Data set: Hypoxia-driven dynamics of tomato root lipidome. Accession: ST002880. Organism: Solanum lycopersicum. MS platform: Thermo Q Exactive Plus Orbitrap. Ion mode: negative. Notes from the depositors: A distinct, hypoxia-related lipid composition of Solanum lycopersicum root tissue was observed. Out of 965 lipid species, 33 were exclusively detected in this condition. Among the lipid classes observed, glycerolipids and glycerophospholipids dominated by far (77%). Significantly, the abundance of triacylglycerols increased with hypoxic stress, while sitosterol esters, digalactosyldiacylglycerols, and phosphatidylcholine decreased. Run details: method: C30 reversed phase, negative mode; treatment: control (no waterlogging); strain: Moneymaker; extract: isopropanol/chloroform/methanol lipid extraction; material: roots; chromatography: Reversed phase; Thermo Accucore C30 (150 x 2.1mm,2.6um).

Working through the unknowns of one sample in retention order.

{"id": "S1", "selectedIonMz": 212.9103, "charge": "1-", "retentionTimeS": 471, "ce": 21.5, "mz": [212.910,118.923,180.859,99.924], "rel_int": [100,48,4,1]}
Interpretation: Reads as inorganic or metal-containing ion. Confidence 0.80.

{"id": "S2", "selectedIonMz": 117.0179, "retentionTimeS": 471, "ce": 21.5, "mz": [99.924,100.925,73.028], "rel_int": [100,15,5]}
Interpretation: Reads as inorganic or metal-containing ion. Confidence 0.80. The spectrum may be mixed.

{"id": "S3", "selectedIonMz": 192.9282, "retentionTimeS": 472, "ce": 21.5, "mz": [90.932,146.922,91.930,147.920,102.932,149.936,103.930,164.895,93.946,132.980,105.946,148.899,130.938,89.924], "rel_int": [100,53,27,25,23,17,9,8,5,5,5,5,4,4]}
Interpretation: Reads as inorganic or metal-containing ion. Confidence 0.80.

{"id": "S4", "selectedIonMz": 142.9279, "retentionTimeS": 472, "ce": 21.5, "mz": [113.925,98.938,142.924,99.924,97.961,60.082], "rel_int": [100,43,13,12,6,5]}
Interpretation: Reads as inorganic or metal-containing ion. Confidence 0.80.

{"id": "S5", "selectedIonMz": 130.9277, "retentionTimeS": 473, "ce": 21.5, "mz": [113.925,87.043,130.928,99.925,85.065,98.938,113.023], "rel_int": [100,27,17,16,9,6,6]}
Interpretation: Reads as inorganic or metal-containing ion. Confidence 0.80. The spectrum may be mixed.

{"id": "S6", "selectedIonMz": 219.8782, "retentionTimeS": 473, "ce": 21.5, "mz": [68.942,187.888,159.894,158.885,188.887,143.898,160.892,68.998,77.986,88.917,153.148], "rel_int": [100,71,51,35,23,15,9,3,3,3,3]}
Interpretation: Reads as inorganic or metal-containing ion. Confidence 0.80.

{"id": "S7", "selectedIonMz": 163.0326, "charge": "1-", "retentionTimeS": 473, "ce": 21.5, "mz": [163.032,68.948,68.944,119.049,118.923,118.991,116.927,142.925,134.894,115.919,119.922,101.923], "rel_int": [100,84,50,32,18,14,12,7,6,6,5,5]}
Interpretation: Reads as inorganic or metal-containing ion. Confidence 0.80. The spectrum may be mixed.

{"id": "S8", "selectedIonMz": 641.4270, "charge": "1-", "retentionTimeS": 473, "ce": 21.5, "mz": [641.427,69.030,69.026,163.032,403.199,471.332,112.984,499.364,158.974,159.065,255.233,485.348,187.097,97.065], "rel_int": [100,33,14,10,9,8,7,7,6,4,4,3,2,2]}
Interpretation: Ion formula probably C35H61O10-. A better scan would help confirm this.
